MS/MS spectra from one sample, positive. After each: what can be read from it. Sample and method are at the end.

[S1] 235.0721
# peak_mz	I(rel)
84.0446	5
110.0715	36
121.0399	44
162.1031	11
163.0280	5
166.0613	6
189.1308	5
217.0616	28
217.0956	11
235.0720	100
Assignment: Ion formula probably C11H11N2O4+. This scan alone may not settle the call. Estimated probability 0.79. Elutes at 27 s.

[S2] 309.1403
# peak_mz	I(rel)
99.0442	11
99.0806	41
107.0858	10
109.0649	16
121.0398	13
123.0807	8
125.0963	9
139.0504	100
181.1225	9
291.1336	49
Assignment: Fragments with one fitting formula: 139.0504 C6H7N2O2+, 109.0649 C7H9O+, 107.0858 C8H11+, 99.0806 C6H11O+, 99.0442 C5H7O2+. Elutes at 179 s.

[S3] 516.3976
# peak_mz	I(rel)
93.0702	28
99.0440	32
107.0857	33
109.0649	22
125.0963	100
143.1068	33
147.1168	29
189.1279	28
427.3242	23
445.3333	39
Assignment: Fragments with one fitting formula: 147.1168 C11H15+, 143.1068 C8H15O2+, 109.0649 C7H9O+, 107.0857 C8H11+, 99.0440 C5H7O2+, 93.0702 C7H9+. Elutes at 266 s.

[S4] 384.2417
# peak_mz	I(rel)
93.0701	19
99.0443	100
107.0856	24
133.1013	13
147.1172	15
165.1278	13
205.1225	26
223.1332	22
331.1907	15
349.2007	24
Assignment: Candidate ion formulas, none certain: C17H38NO6S+, score 0.16. Fragments with one fitting formula: 165.1278 C11H17O+, 147.1172 C11H15+, 133.1013 C10H13+, 107.0856 C8H11+, 99.0443 C5H7O2+, 93.0701 C7H9+. Elutes at 261 s.

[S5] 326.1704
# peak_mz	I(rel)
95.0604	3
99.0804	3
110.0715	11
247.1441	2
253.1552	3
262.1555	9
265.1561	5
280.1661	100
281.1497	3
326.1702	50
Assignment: Assigned ions: 280.1661 C14H22N3O3+, 265.1561 C14H21N2O3+, 262.1555 C14H20N3O2+, 110.0715 C5H8N3+. Likely formula C15H23N3O5 ([M+H]+, ion C15H24N3O5+). Estimated probability 0.81. Elutes at 105 s.
Candidates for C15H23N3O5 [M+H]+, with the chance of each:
O=C(O)CCCCCCCC(=O)NC(Cc1cnc[nH]1)C(=O)O (in silico) (0.20)
other (0.80)

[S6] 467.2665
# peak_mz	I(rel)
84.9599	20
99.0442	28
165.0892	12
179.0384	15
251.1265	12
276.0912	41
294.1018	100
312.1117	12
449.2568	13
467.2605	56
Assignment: Mass differences fit H2O to 449.2568. Fragments with one fitting formula: 99.0442 C5H7O2+. Elutes at 254 s.

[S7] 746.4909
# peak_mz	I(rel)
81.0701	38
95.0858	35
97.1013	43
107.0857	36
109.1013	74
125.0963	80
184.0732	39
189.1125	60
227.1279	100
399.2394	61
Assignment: Fragments with one fitting formula: 109.1013 C8H13+, 107.0857 C8H11+, 97.1013 C7H13+, 95.0858 C7H11+, 81.0701 C6H9+. Elutes at 355 s.

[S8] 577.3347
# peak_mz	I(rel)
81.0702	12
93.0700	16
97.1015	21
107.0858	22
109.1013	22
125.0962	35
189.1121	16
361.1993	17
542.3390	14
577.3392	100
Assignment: Peaks explained: 189.1121 C9H17O4+, 109.1013 C8H13+, 107.0858 C8H11+, 97.1015 C7H13+. Ion formula probably C32H49O9+. Estimated probability 0.63. Elutes at 327 s.

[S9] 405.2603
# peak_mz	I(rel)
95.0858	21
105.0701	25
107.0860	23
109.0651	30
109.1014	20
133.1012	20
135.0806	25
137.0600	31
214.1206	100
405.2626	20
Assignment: Fragments with one fitting formula: 135.0806 C9H11O+, 133.1012 C10H13+, 109.1014 C8H13+, 109.0651 C7H9O+, 107.0860 C8H11+, 105.0701 C8H9+, 95.0858 C7H11+. Elutes at 255 s.

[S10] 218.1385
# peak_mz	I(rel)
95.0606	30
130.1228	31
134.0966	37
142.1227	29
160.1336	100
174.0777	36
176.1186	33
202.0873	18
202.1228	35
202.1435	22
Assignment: Ion formula C10H20NO4+; adduct and structure open. This scan alone may not settle the call. Elutes at 42 s.

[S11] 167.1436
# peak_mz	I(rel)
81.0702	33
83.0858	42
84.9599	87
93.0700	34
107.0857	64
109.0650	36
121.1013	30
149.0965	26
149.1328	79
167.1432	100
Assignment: Likely formula C11H18O ([M+H]+, ion C11H19O+). This scan alone may not settle the call. Estimated probability 0.76. Elutes at 251 s.
Candidates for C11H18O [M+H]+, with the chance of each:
Nopol, CC1(C)C2CC=C(CCO)C1C2 (0.11)
other (0.89)

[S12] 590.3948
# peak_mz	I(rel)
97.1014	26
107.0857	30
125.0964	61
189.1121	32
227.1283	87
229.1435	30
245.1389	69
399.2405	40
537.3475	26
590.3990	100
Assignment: Fragments with one fitting formula: 107.0857 C8H11+, 97.1014 C7H13+. Elutes at 257 s.

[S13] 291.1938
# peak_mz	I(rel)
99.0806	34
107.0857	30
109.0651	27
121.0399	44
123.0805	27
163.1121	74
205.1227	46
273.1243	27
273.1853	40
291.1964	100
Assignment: Fragments with one fitting formula: 109.0651 C7H9O+, 107.0857 C8H11+, 99.0806 C6H11O+. Elutes at 192 s.

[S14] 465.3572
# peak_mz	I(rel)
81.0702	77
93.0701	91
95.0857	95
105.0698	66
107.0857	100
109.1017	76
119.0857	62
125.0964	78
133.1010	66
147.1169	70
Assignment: Candidate ion formulas, none certain: C28H49O5+, score 0.83. The first would be C28H48O5 as [M+H]+. Under C28H49O5+: peaks explained: 107.0857 C8H11+, 95.0857 C7H11+, 93.0701 C7H9+, 81.0702 C6H9+. Elutes at 313 s.

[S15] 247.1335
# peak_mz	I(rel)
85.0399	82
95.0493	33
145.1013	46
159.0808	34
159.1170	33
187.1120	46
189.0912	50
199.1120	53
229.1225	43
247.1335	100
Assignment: Assigned ions: 199.1120 C14H15O+, 189.0912 C12H13O2+, 187.1120 C13H15O+, 145.1013 C11H13+. Ion formula C15H19O3+; adduct and structure open. Estimated probability 1.00. Elutes at 151 s.

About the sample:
Source given for the study: Homo sapiens
Acquired on: Q Exactive
Study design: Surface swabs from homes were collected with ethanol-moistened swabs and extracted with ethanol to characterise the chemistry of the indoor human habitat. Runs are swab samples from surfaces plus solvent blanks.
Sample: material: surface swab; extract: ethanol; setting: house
Dataset: Homechem LCMS data
Repository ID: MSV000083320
